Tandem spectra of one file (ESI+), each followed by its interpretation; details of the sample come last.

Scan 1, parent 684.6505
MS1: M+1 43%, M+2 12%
(121.095 10.7)
(149.136 4.4)
(252.257 8.5)
(264.266 29.1)
(265.250 11.0)
(265.272 8.6)
(270.278 4.2) [C17H36NO+]
(282.279 64.9) [C18H36NO+]
(283.290 8.6)
(300.291 20.9) [C18H38NO2+]
(318.297 4.2)
(630.626 4.1)
(648.620 21.5)
(666.642 100.0) [C42H84NO4+ loss of H2O]
(667.647 43.9)
(668.625 14.1)
(684.645 37.1) [C42H86NO5+ precursor]
Result: Ion C42H86NO5+, likely [M+H]+ of C42H85NO5; structure open. This scan alone may not settle the call. Eluted at 352 s. Collision energy 20.

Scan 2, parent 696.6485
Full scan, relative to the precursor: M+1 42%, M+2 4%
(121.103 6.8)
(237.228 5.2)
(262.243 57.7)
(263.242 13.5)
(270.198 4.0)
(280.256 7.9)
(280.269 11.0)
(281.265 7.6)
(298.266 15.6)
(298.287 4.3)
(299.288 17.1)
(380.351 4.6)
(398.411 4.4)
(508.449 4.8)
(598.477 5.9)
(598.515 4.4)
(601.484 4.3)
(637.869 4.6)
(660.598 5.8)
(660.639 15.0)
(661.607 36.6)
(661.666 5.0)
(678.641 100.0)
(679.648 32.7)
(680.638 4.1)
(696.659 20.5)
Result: A weak lead: Cer 43:1;O4, C43H85NO5, [M+H]+. Eluted at 357 s. Collision energy 20.

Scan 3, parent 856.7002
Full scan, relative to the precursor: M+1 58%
(135.117 4.8) [C10H15+]
(147.116 8.1) [C11H15+]
(161.132 7.1) [C12H17+]
(175.151 5.0)
(397.381 100.0) [C29H49+]
(398.386 35.8)
(399.390 4.3)
Result: [M+NH4]+ of C53H90O7; a weak lead is CCCCCC=CCC=CCCCCCCCC(=O)OCC1OC(OC2CCC3(C)C(=CCC4C3CCC3(C)C(C(C)CCC(CC)C(C)C)CCC43)C2)C(O)C(O)C1O or something close to it. Eluted at 357 s. Collision energy 20.
Ranked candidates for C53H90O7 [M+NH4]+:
CCCCCC=CCC=CCCCCCCCC(=O)OCC1OC(OC2CCC3(C)C(=CCC4C3CCC3(C)C(C(C)CCC(CC)C(C)C)CCC43)C2)C(O)C(O)C1O: 0.63
CCCCCC=CCC=CCCCCCCCC(=O)OC1C(O)C(CO)OC(OC2CCC3(C)C(=CCC4C3CCC3(C)C(C(C)CCC(CC)C(C)C)CCC43)C2)C1O: 0.09
other: 0.28

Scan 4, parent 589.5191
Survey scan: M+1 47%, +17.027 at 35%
(111.008 4.0) [C5H3O3+]
(127.040 100.0) [C6H7O3+]
(128.040 4.1)
(128.049 7.0)
(589.517 25.2) [C38H69O4+ precursor]
Result: Best ion formula, uncertain: C38H69O4+. Eluted at 361 s. Collision energy 20.

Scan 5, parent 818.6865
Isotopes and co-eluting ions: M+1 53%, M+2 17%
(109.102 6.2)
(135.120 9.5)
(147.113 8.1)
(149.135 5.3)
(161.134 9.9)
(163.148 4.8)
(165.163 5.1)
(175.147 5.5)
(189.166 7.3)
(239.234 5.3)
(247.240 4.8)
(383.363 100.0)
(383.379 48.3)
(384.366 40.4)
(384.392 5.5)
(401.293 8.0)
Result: The ion is C50H92NO7+. This scan alone may not settle the call. Some main peaks are unassigned, so the spectrum may be mixed. Eluted at 361 s. Collision energy 20.

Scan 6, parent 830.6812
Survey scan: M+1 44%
(109.100 4.4) [C8H13+]
(139.146 8.9)
(255.212 10.2) [C19H27+]
(311.275 4.8) [C23H35+]
(395.349 5.6)
(395.369 26.0) [C29H47+]
(396.370 5.6)
(396.385 4.3) [C25H50NO2+]
(687.626 25.8) [C45H83O4+]
(688.631 100.0) [C45H84O4+•]
(689.636 25.3)
Result: [M+NH4]+ of C51H88O7; a weak lead is 16:0-Glc-Stigmasterol, CCCCCCCCCCCCCCCC(=O)OCC1OC(OC2CCC3(C)C(=CCC4C3CCC3(C)C(C(C)C=CC(CC)C(C)C)CCC43)C2)C(O)C(O)C1O or something close to it. This scan alone may not settle the call. Eluted at 363 s. Collision energy 20.
Ranked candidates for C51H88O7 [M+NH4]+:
16:0-Glc-Stigmasterol, CCCCCCCCCCCCCCCC(=O)OCC1OC(OC2CCC3(C)C(=CCC4C3CCC3(C)C(C(C)C=CC(CC)C(C)C)CCC43)C2)C(O)C(O)C1O: 0.61
CCCCCCCCCCCCCCCCC(=O)OCC1OC(OC2CCC3(C)C(=CCC4C3CCC3(C)C(C(C)C=CC(C)C(C)C)CCC43)C2)C(O)C(O)C1O: 0.05
other: 0.34

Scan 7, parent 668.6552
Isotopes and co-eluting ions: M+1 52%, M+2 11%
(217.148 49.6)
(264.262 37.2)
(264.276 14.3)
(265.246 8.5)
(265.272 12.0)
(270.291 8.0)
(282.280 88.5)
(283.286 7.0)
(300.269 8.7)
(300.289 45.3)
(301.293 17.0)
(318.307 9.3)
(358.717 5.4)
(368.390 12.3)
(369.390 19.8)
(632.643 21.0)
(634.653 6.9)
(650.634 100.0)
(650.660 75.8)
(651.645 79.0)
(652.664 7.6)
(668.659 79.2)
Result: The ion is C42H86NO4+. This scan alone may not settle the call. Some main peaks are unassigned, so the spectrum may be mixed. Eluted at 366 s. Collision energy 20.

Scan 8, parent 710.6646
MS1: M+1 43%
(262.251 24.5) [C18H32N+]
(262.263 15.1)
(263.254 9.1)
(280.264 31.8) [C18H34NO+]
(281.261 5.0)
(281.274 6.1)
(298.277 11.1)
(674.639 17.5)
(675.618 13.2)
(675.659 5.2)
(692.657 100.0) [C44H86NO4+ loss of H2O]
(693.654 38.6)
(694.642 11.7)
(694.668 13.0)
(710.659 48.0) [C44H88NO5+ precursor]
Result: A weak lead: Cer 44:1;O4, C44H87NO5, [M+H]+. This scan alone may not settle the call. Eluted at 371 s. Collision energy 20.

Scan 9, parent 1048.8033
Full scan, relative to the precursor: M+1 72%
(159.028 8.0) [C6H7O5+]
(239.240 46.9)
(240.236 4.4)
(263.242 6.5)
(329.245 5.9) [C22H33O2+]
(337.254 4.7) [C24H33O+]
(337.272 19.6) [C21H37O3+]
(337.290 6.4) [C25H37+]
(338.276 6.6)
(339.297 11.8)
(397.256 12.9)
(403.233 4.3) [C20H35O8+]
(403.255 5.7)
(415.271 100.0) [C22H39O7+]
(416.251 5.1) [C17H38NO10+]
(416.280 15.4) [C25H38NO4+]
(439.270 10.7) [C24H39O7+]
(575.491 6.9)
(599.497 9.4)
(599.519 8.7)
(617.518 7.3) [C39H69O5+]
(1048.802 24.3) [C61H110NO12+ precursor]
Result: [M+NH4]+ of C61H106O12; a weak lead is CCCCCC=CCC=CCCCCCCCC(=O)OCC(COC1OC(C(=O)O)C(O)C(O)C1OC(=O)CCCCCCCCCCCCCCC)OC(=O)CCCCCCCC=CCC=CCCCCC or something close to it. Eluted at 372 s. Collision energy 20.
Ranked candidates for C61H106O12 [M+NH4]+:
CCCCCC=CCC=CCCCCCCCC(=O)OCC(COC1OC(C(=O)O)C(O)C(O)C1OC(=O)CCCCCCCCCCCCCCC)OC(=O)CCCCCCCC=CCC=CCCCCC: 0.59
other: 0.41

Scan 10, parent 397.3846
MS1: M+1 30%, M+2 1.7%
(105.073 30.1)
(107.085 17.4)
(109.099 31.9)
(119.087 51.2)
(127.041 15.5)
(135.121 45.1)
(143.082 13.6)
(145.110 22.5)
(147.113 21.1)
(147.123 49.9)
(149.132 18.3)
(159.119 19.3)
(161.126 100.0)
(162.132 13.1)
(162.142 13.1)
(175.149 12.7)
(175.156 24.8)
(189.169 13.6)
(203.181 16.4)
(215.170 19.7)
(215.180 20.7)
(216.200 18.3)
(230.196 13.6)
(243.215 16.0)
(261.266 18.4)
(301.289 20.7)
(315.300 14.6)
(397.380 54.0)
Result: The ion is C29H49+. May be an in-source fragment. Some main peaks are unassigned, so the spectrum may be mixed. Eluted at 372 s. Collision energy 20.

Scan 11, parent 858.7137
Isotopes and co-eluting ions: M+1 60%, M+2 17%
(109.100 4.1) [C8H13+]
(147.115 7.0)
(147.124 4.5)
(161.134 5.3) [C12H17+]
(175.148 5.1) [C13H19+]
(177.165 4.2) [C13H21+]
(193.190 6.7)
(203.181 7.8) [C15H23+]
(243.206 4.5)
(397.382 100.0) [C29H49+]
(398.387 28.4)
(401.285 4.1) [C29H37O+]
(409.287 4.5) [C31H37+]
(423.404 8.2)
Result: Likely Sitoindoside II, CCCCCCCCC=CCCCCCCCC(=O)OCC1OC(OC2CCC3(C)C(=CCC4C3CCC3(C)C(C(C)CCC(CC)C(C)C)CCC43)C2)C(O)C(O)C1O or a close isomer (C53H92O7, [M+NH4]+). Eluted at 376 s. Collision energy 20.
Ranked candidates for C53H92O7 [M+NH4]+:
Sitoindoside II, CCCCCCCCC=CCCCCCCCC(=O)OCC1OC(OC2CCC3(C)C(=CCC4C3CCC3(C)C(C(C)CCC(CC)C(C)C)CCC43)C2)C(O)C(O)C1O: 0.39
CCCCCCCCC=CCCCCCCCC(=O)OC1C(CO)OC(OC2C=C3CCC4C(CCC5(C)C(C(C)CCC(CC)C(C)C)CCC45)C3(C)CC2)C(O)C1O (in silico): 0.03
other: 0.58

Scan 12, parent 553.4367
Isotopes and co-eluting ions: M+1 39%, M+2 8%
(105.071 41.9) [C8H9+]
(107.085 40.4) [C8H11+]
(109.094 26.9)
(109.103 29.9)
(119.085 100.0) [C9H11+]
(121.102 83.0)
(131.083 19.9)
(133.103 66.7)
(139.106 26.5)
(145.097 55.6)
(145.104 26.7)
(147.118 61.5) [C11H15+]
(157.101 60.5) [C12H13+]
(159.116 82.9) [C12H15+]
(161.132 49.8) [C12H17+]
(169.099 23.7)
(171.116 25.3) [C13H15+]
(173.132 27.7) [C13H17+]
(185.132 28.0) [C14H17+]
(186.119 22.9)
(187.149 44.2) [C14H19+]
(189.170 19.8)
(195.113 19.7)
(209.125 20.7)
(209.149 32.3)
(243.212 24.2) [C18H27+]
(281.230 25.1)
(553.434 21.5) [C40H57O+ precursor]
Result: Best ion formula, uncertain: C40H57O+. Class: Prenol lipids. This scan alone may not settle the call. Eluted at 387 s. Collision energy 20.
Ranked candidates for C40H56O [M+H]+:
Rubixanthin, CC(C)=CCCC(C)=CC=CC(C)=CC=CC(C)=CC=CC=C(C)C=CC=C(C)C=CC1=C(C)CC(O)CC1(C)C: 0.12
beta-Cryptoxanthin, CC(C=CC=C(C)C=CC1=C(C)CCCC1(C)C)=CC=CC=C(C)C=CC=C(C)C=CC1=C(C)CC(O)CC1(C)C: 0.09
Zeinoxanthin, CC(C=CC=C(C)C=CC1=C(C)CC(O)CC1(C)C)=CC=CC=C(C)C=CC=C(C)C=CC1C(C)=CCCC1(C)C: 0.06
CC(C)=CCCC(C)=CC=CC(C)=CC=CC(C)=CC=CC=C(C)C=CC=C(C)C=CC1=C(C)CCCC1(C)CO: 0.05
other: 0.68

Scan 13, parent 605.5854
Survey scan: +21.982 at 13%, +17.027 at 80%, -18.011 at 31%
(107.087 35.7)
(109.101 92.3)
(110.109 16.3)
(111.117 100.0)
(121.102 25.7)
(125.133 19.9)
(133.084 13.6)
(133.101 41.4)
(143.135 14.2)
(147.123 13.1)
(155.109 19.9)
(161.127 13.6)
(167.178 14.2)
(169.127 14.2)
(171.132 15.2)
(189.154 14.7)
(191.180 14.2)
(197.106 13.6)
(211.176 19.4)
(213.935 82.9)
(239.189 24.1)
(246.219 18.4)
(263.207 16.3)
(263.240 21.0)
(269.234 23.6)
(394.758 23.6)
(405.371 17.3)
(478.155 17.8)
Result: Fragments with one fitting formula: 133.101 C10H13+, 125.133 C9H17+, 111.117 C8H15+, 109.101 C8H13+, 107.087 C8H11+. Eluted at 400 s. Collision energy 20.

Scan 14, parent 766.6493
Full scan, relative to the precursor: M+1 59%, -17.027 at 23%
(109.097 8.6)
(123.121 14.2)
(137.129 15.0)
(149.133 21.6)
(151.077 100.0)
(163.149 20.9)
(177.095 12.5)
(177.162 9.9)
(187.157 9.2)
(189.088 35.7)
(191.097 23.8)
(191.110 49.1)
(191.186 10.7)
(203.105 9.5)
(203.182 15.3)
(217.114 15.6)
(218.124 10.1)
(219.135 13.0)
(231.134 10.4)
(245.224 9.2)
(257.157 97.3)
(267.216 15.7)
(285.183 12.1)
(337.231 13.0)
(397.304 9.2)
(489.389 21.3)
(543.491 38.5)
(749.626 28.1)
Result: Best ion formula, uncertain: C53H84NO2+. Some main peaks are unassigned, so the spectrum may be mixed. Eluted at 422 s. Collision energy 20.

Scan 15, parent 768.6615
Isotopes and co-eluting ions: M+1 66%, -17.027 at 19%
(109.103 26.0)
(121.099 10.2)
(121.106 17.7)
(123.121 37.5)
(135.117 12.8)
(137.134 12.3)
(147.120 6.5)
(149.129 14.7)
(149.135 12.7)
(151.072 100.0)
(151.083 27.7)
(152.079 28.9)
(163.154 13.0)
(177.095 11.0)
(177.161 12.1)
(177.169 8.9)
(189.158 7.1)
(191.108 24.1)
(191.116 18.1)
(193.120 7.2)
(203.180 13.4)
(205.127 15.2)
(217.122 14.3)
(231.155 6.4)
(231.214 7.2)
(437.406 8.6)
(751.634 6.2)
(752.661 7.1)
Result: Best ion formula, uncertain: C53H86NO2+. This scan alone may not settle the call. Some main peaks are unassigned, so the spectrum may be mixed. Eluted at 428 s. Collision energy 20.

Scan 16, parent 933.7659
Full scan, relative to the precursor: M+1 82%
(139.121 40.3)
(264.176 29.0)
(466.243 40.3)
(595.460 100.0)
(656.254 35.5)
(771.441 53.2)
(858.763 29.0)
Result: The ion is C59H101N2O6+. This ion alone may not settle the call. Eluted at 446 s. Collision energy 20.

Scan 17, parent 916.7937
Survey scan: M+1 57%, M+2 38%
(111.119 9.7)
(121.108 4.8)
(135.116 11.1) [C10H15+]
(147.115 16.5)
(151.154 8.1)
(161.123 6.3)
(161.134 9.0) [C12H17+]
(189.170 8.1)
(193.197 7.5)
(257.232 8.3)
(260.249 6.8)
(261.260 4.7)
(275.267 7.1)
(299.287 4.9)
(341.327 7.0)
(397.373 88.9) [C28H47N+•]
(397.391 100.0)
(398.385 87.2)
(485.389 13.6) [C31H51NO3+•]
(486.367 4.3)
Result: Best ion formula, uncertain: C57H106NO7+. Class: Steroids and steroid derivatives. Eluted at 452 s. Collision energy 20.

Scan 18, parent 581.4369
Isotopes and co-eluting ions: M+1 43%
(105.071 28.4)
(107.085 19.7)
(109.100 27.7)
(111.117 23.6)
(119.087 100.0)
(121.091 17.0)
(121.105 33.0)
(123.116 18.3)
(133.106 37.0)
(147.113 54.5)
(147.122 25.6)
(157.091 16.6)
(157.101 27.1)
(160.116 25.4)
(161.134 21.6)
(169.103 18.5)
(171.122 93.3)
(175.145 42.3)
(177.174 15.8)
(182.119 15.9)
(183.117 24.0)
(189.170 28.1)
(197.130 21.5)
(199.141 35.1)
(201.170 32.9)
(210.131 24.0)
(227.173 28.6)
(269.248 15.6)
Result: Best ion formula, uncertain: C41H57O2+. Some main peaks are unassigned, so the spectrum may be mixed. Eluted at 455 s. Collision energy 20.

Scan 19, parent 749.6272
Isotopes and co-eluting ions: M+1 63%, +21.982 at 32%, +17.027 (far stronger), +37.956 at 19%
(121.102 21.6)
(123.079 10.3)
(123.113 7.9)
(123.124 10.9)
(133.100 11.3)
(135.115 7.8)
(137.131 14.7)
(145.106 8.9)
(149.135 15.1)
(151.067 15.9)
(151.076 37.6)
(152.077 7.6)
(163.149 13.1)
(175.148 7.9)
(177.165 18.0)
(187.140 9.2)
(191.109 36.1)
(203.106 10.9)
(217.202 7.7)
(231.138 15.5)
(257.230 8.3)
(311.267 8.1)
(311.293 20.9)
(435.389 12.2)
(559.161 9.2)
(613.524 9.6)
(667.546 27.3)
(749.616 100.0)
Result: Best ion formula, uncertain: C53H81O2+. This scan alone may not settle the call. Eluted at 470 s. Collision energy 20.

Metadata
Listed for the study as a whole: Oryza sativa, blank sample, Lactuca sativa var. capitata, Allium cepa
Mass spectrometer: Waters Xevo G2 Q-Tof
Sample metadata: cultivar: Okayama saradana; tissue: leaf, stem base; growth med: soil (promix and vermiculite)
Study: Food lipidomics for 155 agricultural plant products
